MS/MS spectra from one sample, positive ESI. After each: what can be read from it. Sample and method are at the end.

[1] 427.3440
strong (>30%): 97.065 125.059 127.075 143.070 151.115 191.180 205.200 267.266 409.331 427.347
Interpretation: Mass differences fit H2O to 409.331. Eluted at 8.2 min.

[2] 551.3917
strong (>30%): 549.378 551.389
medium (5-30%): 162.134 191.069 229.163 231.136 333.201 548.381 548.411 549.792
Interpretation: No confident match or formula. Eluted at 8.3 min.

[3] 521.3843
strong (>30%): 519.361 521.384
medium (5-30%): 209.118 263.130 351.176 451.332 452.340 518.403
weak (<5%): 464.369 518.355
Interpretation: Ranked ion formulas (unconfirmed): C26H53N2O8+, score 0.09. Eluted at 8.3 min.

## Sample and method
MS platform: maXis
Method: C18 reverse phase, ESI positive, maXis
Run type: blank
Title: Shiseido skin samples
